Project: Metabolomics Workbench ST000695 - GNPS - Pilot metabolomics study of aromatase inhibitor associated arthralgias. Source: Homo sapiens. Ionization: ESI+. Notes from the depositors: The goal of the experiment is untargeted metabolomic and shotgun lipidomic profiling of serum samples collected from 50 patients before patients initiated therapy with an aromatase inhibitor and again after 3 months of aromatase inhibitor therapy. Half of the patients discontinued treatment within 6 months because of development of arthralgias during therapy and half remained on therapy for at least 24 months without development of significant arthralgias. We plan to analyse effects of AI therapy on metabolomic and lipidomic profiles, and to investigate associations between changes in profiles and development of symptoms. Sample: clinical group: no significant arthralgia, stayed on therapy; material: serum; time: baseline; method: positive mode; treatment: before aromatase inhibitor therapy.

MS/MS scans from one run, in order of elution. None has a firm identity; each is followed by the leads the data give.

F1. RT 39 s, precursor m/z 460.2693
91.054 9
107.086 22
119.085 528 C9H11+
129.054 14
133.065 14
135.080 141 C9H11O+
147.066 13
281.137 105
295.120 15
397.199 14
415.210 699 C24H31O6+ (C2H7N lost)
443.200 18
460.267 999 C26H38NO6+ precursor
Annotation: Best ion formula, uncertain: C26H38NO6+. (p = 0.59)

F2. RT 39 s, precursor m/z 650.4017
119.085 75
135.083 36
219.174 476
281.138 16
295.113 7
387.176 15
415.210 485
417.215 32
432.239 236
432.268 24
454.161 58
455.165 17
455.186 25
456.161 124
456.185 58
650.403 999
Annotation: Formula candidates: C39H56NO7+, score 0.20. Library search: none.

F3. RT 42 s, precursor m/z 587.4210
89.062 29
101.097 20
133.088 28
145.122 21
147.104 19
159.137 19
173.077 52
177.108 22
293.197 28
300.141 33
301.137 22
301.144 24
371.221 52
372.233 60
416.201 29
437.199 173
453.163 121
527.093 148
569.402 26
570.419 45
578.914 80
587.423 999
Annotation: Small ions: 101.097 C6H13O+. No confident formula. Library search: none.

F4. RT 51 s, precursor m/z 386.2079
83.051 77 C5H7O+
175.015 36
227.046 29
257.057 103 C11H14O5P+ (C8H19N lost)
312.128 14
313.119 891 C15H22O5P+ (C4H11N lost)
369.181 999 C19H30O5P+ (NH3 lost)
386.206 130 C19H33NO5P+ precursor
Annotation: Best ion formula, uncertain: C19H33NO5P+. (p = 0.57)

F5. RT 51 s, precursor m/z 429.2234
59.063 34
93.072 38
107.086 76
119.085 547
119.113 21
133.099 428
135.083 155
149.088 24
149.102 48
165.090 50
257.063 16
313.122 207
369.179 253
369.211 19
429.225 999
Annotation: Ion formula C25H33O6+; adduct and structure open. A better scan would help confirm this.

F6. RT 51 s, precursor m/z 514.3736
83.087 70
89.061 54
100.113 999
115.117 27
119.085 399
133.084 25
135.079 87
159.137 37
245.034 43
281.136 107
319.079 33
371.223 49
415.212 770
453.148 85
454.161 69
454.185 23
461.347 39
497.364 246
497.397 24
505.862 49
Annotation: Small ions: 100.113 C6H14N+, 83.087 C6H11+. No confident formula. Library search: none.

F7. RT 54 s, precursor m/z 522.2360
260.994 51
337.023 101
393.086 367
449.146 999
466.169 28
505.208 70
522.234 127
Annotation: Formula candidates: C23H40NO10S+, score 0.16. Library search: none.

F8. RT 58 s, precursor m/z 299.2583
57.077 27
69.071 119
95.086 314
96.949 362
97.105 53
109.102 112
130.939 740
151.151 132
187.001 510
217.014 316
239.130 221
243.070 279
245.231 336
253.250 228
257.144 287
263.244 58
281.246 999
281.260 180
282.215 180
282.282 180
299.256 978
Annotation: C18H35O3+; most likely C18H34O3 as [M+H]+. No structure assigned.

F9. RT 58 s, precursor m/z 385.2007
59.062 16
83.050 28
98.974 20
105.069 37
119.081 36
119.089 11
123.079 17
133.064 999 C9H9O+
235.132 24
251.129 524 C14H19O4+ (C9H10O lost)
350.281 48
367.198 29
385.202 91 C23H29O5+ precursor
Annotation: C23H29O5+; most likely C23H28O5 as [M+H]+. No structure assigned. (p = 0.86)

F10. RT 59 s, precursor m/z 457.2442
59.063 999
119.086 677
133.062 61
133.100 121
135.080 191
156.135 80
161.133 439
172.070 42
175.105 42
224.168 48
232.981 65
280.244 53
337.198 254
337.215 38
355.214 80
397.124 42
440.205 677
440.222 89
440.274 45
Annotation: Small ions: 161.133 C12H17+, 119.086 C9H11+. No confident formula. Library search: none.

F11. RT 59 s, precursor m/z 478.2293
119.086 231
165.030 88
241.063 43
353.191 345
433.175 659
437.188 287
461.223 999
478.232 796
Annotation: Mass differences fit C2H7N to 433.175. Small ions: 119.086 C9H11+. No confident formula. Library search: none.

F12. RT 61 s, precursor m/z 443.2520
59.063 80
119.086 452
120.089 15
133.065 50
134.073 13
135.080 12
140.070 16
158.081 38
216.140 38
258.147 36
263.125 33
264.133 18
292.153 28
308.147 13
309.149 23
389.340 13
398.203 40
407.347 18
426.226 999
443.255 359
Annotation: Small ions: 119.086 C9H11+. Formula candidates: C23H36N2NaO5+, score 0.09. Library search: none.

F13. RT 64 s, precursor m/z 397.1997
59.063 66
69.036 35
85.030 24 C4H5O2+
101.061 25
107.087 35 C8H11+
119.085 578 C9H11+
133.065 59 C9H9O+
135.079 68
149.025 57
150.028 30
171.123 25
199.111 30 C14H15O+ (C10H14O4 lost)
216.961 25
256.963 47
263.127 429 C15H19O4+ (C9H10O lost)
277.016 25
317.014 23
337.133 47
337.201 65
355.209 26
380.212 29
397.202 999 C24H29O5+ precursor
Annotation: Best ion formula, uncertain: C24H29O5+. A better scan would help confirm this. (p = 0.90).
Structure candidates for C24H30O6 [M+H-H2O]+, most likely first: Dimethyldibenzylidene sorbitol, Cc1ccc(C2OC3COC(c4ccc(C)c(C)c4)OC3C(C(O)CO)O2)cc1C (0.17) | Cc1ccc(C)c(C2OC3COC(c4cc(C)ccc4C)OC3C(C(O)CO)O2)c1 (0.06) | not listed (0.77)

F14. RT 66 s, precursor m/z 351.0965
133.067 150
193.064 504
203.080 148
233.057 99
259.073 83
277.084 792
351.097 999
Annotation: Best ion formula, uncertain: C19H20KO4+. Another ion of the same compound would help confirm this.

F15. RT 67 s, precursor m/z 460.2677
91.055 12
107.088 27
111.039 9
115.056 13
119.086 448 C9H11+
129.054 15
133.067 14
135.080 135 C9H11O+
147.071 7
147.116 15
173.097 11
249.113 13
281.142 83 C18H19NO2+•
295.125 23
397.198 12
415.210 704 C24H31O6+ (C2H7N lost)
425.234 28
443.223 9
443.243 17
460.269 999 C26H38NO6+ precursor
Annotation: Best ion formula, uncertain: C26H38NO6+. (p = 0.59)

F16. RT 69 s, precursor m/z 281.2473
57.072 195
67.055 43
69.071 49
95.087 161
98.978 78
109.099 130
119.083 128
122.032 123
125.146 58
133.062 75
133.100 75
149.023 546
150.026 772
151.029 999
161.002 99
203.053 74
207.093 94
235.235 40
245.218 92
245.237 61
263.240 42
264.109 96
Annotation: Ion formula C18H33O2+; adduct and structure open. A better scan would help confirm this. Much of the strong signal is not assigned to this ion.

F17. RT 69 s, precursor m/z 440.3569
57.077 11
59.055 39
89.063 153
115.122 23
133.069 38
133.085 135
175.128 38
177.114 58
221.140 11
229.215 33
265.165 24
283.175 426 C12H27O7+ (C10H23N lost)
289.143 151
335.271 40
405.278 44
423.332 843 C22H47O7+ (NH3 lost)
432.997 15
440.356 999 C22H50NO7+ precursor
Annotation: C22H50NO7+; most likely C22H46O7 as [M+NH4]+. No structure assigned. A better scan would help confirm this. (p = 0.78).
Structure candidates for C22H46O7 [M+NH4]+, most likely first: CCCCCCCCCCOCCOCCOCCOCCOCCOCCO (0.35) | CC(C)CCCCCCCOCCOCCOCCOCCOCCOCCO (0.04) | not listed (0.61)

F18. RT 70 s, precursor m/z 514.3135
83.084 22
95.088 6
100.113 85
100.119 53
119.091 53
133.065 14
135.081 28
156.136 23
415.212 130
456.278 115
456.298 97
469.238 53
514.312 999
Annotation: Small ions: 135.081 C9H11O+, 100.113 C6H14N+. No confident formula. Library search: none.

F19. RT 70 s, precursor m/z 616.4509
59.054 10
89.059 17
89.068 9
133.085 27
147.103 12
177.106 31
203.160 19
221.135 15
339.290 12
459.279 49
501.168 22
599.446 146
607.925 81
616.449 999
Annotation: Small ions: 147.103 C7H15O3+, 89.059 C4H9O2+. No confident formula. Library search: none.

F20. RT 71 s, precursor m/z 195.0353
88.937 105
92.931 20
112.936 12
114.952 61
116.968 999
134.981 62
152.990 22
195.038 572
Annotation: Reads as inorganic or metal-containing ion. (p = 0.80)

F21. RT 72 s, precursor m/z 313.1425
91.055 674 C7H7+
91.071 102
145.102 103 C11H13+ (C8H8O4 lost)
149.023 999 C8H5O3+ (C11H16O lost)
149.932 26
205.082 307
313.140 379
Annotation: [M+H]+ of C19H20O4; a weak lead is Benzyl butyl phthalate, CCCCOC(=O)c1ccccc1C(=O)OCc1ccccc1 or something close to it. (p = 0.51).
Structure candidates for C19H20O4 [M+H]+, most likely first: Benzyl butyl phthalate, CCCCOC(=O)c1ccccc1C(=O)OCc1ccccc1 (0.51) | not listed (0.49)

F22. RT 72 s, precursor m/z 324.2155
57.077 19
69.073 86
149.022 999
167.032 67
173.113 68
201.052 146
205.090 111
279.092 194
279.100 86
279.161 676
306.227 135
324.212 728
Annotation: Mass differences fit C2H7N to 279.161. Formula candidates: C18H30NO4+, score 0.48. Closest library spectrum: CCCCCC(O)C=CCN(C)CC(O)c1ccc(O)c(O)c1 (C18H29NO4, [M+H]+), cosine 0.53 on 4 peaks; too weak to name it.
